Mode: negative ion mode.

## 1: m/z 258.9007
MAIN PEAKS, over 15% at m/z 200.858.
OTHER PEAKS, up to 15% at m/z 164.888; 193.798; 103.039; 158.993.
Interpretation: Reads as inorganic or metal-containing ion. Retention time: 24.6 min. Collision energy 21.5.

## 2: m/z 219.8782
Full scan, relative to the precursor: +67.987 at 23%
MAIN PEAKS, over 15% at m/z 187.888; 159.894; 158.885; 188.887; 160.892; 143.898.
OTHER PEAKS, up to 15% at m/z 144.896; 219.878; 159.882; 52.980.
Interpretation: Reads as inorganic or metal-containing ion. Retention time: 24.6 min. Collision energy 21.5.

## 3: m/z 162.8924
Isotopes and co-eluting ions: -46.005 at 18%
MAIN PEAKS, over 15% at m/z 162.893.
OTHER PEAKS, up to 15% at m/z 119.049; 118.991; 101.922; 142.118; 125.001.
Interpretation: Reads as inorganic or metal-containing ion. A better scan would help confirm this. Retention time: 24.6 min. Collision energy 21.5.

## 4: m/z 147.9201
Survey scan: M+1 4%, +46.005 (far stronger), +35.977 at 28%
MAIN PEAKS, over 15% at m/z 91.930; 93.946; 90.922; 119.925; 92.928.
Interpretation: Reads as inorganic or metal-containing ion. Retention time: 24.6 min. Collision energy 21.5.

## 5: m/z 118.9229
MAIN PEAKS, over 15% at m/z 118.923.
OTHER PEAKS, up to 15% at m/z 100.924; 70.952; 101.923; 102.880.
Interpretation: Reads as inorganic or metal-containing ion. A better scan would help confirm this. The spectrum may be mixed. Retention time: 24.6 min. Collision energy 21.5.

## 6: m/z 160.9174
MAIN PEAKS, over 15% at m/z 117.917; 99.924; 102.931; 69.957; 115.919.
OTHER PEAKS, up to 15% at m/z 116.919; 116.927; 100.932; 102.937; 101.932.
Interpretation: Reads as inorganic or metal-containing ion. The spectrum may be mixed. Retention time: 24.6 min. Collision energy 21.5.

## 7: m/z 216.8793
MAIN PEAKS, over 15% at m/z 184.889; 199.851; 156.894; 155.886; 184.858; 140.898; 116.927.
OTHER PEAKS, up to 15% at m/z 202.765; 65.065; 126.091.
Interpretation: Reads as inorganic or metal-containing ion. The spectrum may be mixed. Retention time: 24.6 min. Collision energy 21.5.

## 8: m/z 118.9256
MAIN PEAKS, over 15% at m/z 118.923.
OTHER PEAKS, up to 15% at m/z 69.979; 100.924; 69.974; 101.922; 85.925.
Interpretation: Reads as inorganic or metal-containing ion. The spectrum may be mixed. Retention time: 24.6 min. Collision energy 21.5.

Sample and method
Organism or sample type: Solanum lycopersicum
Mass spectrometer: Thermo Q Exactive Plus Orbitrap
Run details: extract: isopropanol/chloroform/methanol lipid extraction; material: roots; treatment: control (no waterlogging); method: C30 reversed phase, negative mode; strain: Moneymaker; chromatography: Reversed phase; Thermo Accucore C30 (150 x 2.1mm,2.6um)
Project: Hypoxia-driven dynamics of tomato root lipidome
